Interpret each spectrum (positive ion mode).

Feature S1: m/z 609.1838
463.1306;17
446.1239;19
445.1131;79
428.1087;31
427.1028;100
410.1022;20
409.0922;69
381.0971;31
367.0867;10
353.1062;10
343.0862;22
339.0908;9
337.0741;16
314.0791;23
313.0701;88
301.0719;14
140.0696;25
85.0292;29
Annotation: [M+H]+ of C28H32O15; a weak lead is COc1cc2oc(-c3ccc(O)c(O)c3)cc(=O)c2c(O)c1C1OC(CO)C(O)C(O)C1OC1OC(C)C(O)C(O)C1O or something close to it. Estimated probability 0.51. Eluted at 185 s.
Peaks:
- 85.0292 = C4H5O2+
- 301.0719 = C16H13O6+
- 313.0701 = C17H13O6+
- 314.0791 = C17H14O6+•
- 343.0862 = C11H19O12+
- 367.0867 = C13H19O12+
- 381.0971 = C21H17O7+
- 427.1028 = C22H19O9+
- 445.1131 = C22H21O10+

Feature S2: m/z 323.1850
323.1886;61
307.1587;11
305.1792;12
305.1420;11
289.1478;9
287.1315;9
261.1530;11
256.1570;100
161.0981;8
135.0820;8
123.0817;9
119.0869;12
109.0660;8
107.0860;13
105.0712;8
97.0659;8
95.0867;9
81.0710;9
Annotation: By mass alone: 107.0860 C8H11+. No formula scored well. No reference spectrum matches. Eluted at 186 s.

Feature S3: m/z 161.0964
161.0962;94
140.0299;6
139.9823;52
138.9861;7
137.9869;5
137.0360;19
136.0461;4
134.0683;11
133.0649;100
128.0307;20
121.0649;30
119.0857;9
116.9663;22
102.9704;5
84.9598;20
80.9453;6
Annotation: The ion is C11H13O+. This ion alone may not settle the call. Eluted at 178 s.

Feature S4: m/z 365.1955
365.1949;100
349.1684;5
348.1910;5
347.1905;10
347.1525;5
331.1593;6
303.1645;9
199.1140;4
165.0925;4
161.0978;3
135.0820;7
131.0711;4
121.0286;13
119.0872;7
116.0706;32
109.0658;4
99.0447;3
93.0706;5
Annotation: The ion is C20H29O6+. This scan alone may not settle the call. Eluted at 177 s.

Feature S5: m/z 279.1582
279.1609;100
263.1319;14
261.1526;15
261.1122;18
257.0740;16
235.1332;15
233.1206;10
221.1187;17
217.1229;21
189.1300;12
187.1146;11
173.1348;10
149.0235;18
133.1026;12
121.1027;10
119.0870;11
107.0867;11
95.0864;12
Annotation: Ion formula probably C16H23O4+. This scan alone may not settle the call. Eluted at 186 s.

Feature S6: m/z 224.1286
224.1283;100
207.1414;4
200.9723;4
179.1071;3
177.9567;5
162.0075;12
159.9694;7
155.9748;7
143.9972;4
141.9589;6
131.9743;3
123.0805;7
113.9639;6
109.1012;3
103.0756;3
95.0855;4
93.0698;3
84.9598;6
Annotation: Ion formula probably C12H18NO3+. This spectrum alone may not be enough to confirm it. Eluted at 184 s.

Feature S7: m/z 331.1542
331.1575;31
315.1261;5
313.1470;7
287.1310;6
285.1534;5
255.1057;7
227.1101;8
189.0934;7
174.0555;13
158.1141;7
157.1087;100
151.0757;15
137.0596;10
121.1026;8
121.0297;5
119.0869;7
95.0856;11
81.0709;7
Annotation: The ion is C19H23O5+. This scan alone may not settle the call. Some main peaks are unassigned, so the spectrum may be mixed. Eluted at 185 s.

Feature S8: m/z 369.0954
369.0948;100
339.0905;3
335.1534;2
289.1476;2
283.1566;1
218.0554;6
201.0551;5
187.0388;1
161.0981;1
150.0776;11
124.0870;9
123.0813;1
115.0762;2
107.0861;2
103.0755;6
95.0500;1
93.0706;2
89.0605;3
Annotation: The ion is C18H18NaO7+. This ion alone may not settle the call. Eluted at 184 s.

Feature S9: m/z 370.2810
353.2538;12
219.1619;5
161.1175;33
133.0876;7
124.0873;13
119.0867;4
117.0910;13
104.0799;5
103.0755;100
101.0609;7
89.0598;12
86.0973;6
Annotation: Ion C17H40NO7+, likely [M+NH4]+ of C17H36O7; structure open. Class: Organooxygen compounds. This scan alone may not settle the call. Estimated probability 0.91. Eluted at 178 s.
Peaks:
- 89.0598 = C4H9O2+
- 103.0755 = C5H11O2+
- 117.0910 = C6H13O2+
- 161.1175 = C8H17O3+
- 353.2538 = C17H37O7+ (NH3 lost)

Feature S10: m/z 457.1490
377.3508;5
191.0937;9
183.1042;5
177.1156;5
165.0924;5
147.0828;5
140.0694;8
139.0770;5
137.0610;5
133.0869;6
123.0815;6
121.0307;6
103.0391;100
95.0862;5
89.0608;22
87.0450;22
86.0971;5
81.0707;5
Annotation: Ion C22H26NaO9+, likely [M+Na]+ of C22H26O9; structure open. This scan alone may not settle the call. Estimated probability 0.80. Eluted at 178 s.
Possible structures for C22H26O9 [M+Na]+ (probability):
- COc1cc(C(=O)C(CO)Oc2c(OC)cc(C=CCO)cc2OC)cc(OC)c1O (in silico) (0.10)
- COc1cc(C(O)C(CO)Oc2c(OC)cc(C=CCO)cc2OC)cc2c1OCO2 (in silico) (0.04)
- something else (0.86)
Peaks:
- 81.0707 = C6H9+
- 87.0450 = C4H7O2+
- 95.0862 = C7H11+
- 103.0391 = C4H7O3+
- 123.0815 = C8H11O+
- 133.0869 = C6H13O3+

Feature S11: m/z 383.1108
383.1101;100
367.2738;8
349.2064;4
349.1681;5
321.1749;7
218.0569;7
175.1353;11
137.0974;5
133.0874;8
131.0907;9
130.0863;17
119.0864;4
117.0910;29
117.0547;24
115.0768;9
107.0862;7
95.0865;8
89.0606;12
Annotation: Ion formula probably C19H20NaO7+. Estimated probability 0.58. Eluted at 188 s.
Peaks:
- 89.0606 = C4H9O2+
- 95.0865 = C7H11+
- 107.0862 = C8H11+
- 117.0547 = C5H9O3+
- 117.0910 = C6H13O2+
- 119.0864 = C9H11+
- 218.0569 = C12H10O4+•
- 383.1101 = C19H20NaO7+ precursor

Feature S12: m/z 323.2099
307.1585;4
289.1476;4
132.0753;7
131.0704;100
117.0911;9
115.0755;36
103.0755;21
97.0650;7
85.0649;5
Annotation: By mass alone: 131.0704 C6H11O3+, 117.0911 C6H13O2+, 115.0755 C6H11O2+, 103.0755 C5H11O2+, 97.0650 C6H9O+. No formula scored well. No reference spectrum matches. Eluted at 176 s.

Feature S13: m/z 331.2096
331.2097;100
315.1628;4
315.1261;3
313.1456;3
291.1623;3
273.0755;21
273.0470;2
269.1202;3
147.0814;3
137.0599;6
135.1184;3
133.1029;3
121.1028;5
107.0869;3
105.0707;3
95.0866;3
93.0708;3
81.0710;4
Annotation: Ion formula probably C15H32NaO6+. This ion alone may not settle the call. Eluted at 178 s.

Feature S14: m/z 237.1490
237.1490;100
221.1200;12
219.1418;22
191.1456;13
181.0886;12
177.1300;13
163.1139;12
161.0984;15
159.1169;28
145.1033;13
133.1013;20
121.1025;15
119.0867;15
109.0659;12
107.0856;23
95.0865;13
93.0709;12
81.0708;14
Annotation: Ion C14H21O3+, likely [M+H]+ of C14H20O3; structure open. Eluted at 190 s.

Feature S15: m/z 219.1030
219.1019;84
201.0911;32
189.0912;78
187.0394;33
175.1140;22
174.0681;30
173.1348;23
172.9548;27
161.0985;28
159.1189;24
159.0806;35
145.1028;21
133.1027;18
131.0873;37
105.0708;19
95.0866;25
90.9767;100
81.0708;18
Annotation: The ion is C13H15O3+. This scan alone may not settle the call. Eluted at 182 s.

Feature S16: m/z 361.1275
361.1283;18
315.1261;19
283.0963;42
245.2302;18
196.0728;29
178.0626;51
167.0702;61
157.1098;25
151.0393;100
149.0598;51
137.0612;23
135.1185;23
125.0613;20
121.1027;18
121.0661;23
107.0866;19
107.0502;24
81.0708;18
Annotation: Ion C19H21O7+, likely [M+H]+ of C19H20O7; structure open. Estimated probability 0.84. Eluted at 189 s.
Peaks:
- 81.0708 = C6H9+
- 107.0502 = C7H7O+
- 107.0866 = C8H11+
- 149.0598 = C9H9O2+
- 151.0393 = C8H7O3+
- 167.0702 = C9H11O3+
- 178.0626 = C10H10O3+•
- 196.0728 = C10H12O4+•
- 283.0963 = C17H15O4+ (C2H6O3 lost)
- 361.1283 = C19H21O7+ precursor

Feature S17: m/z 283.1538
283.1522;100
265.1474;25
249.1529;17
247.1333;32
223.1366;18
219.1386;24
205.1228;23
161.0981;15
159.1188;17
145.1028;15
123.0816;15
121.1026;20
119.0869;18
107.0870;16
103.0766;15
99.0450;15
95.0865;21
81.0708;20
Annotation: Mass differences fit 2 H2O to 247.1333. No formula scored well. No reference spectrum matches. Eluted at 182 s.

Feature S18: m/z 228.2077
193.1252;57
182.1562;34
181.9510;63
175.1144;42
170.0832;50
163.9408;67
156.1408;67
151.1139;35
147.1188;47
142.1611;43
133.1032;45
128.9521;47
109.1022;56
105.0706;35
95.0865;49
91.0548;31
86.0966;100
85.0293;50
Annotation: Ion formula probably C12H26N3O+. This scan alone may not settle the call. Eluted at 181 s.

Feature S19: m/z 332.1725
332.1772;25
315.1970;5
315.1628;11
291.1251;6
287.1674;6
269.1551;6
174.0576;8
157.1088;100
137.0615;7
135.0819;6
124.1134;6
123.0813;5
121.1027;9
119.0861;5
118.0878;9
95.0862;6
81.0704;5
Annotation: By mass alone: 123.0813 C8H11O+, 95.0862 C7H11+. No formula scored well. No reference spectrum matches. Eluted at 188 s.

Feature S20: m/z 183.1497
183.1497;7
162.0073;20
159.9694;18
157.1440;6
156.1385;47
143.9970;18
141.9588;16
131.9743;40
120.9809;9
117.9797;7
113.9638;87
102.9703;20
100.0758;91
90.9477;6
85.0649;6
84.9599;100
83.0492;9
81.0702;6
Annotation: The ion is C10H19N2O+. This scan alone may not settle the call. Some main peaks are unassigned, so the spectrum may be mixed. Eluted at 181 s.

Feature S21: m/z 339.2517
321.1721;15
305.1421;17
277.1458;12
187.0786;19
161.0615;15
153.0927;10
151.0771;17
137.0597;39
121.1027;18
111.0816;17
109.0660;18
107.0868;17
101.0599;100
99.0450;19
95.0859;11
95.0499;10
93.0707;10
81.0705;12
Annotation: By mass alone: 101.0599 C5H9O2+, 95.0859 C7H11+, 95.0499 C6H7O+, 93.0707 C7H9+, 81.0705 C6H9+. No formula scored well. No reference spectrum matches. Eluted at 189 s.

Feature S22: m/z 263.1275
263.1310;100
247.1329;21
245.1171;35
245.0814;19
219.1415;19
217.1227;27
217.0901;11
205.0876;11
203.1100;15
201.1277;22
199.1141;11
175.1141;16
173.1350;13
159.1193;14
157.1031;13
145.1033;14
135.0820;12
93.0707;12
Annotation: Mass differences fit H2O to 245.1171, CH2O2 to 217.1227. Ranked ion formulas (unconfirmed): C15H19O4+ 0.66. If C15H19O4+: assigned ions: 245.1171 C15H17O3+, 217.1227 C14H17O2+, 201.1277 C14H17O+, 93.0707 C7H9+. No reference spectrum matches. Eluted at 179 s.

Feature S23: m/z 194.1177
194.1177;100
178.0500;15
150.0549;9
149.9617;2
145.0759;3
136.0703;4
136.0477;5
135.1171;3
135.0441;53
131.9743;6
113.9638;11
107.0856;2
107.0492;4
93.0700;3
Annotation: Ion C11H16NO2+, likely [M+H]+ of C11H15NO2; structure open. Estimated probability 0.71. Eluted at 176 s.
Peaks:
- 93.0700 = C7H9+
- 107.0492 = C7H7O+ (C4H9NO lost)
- 107.0856 = C8H11+ (C3H5NO2 lost)
- 135.0441 = C8H7O2+ (C3H9N lost)
- 135.1171 = C10H15+ (CHNO2 lost)
- 150.0549 = C8H8NO2+ (C3H8 lost)
- 194.1177 = C11H16NO2+ precursor

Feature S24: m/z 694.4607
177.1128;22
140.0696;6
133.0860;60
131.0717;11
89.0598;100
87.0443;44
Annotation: Ion C31H68NO15+, likely [M+NH4]+ of C31H64O15; structure open. Class: Organooxygen compounds. Estimated probability 0.84. Eluted at 185 s.
Peaks:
- 87.0443 = C4H7O2+
- 89.0598 = C4H9O2+
- 133.0860 = C6H13O3+
- 177.1128 = C8H17O4+

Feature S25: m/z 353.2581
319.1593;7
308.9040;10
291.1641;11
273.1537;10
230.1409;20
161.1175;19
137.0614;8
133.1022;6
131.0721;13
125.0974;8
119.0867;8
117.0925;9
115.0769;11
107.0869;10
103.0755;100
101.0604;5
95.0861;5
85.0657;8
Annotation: By mass alone: 161.1175 C8H17O3+, 103.0755 C5H11O2+. No formula scored well. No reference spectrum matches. Eluted at 180 s.

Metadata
Organism: Zea mays with Bacillus subtilis
MS platform: Q-Exactive
Preparation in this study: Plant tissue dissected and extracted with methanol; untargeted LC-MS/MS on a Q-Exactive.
Material: corn plant tissue
Extract: methanol
Treatment: Bacillus subtilis inoculation
Data set: Corn-Bacillus Interaction V
Tags: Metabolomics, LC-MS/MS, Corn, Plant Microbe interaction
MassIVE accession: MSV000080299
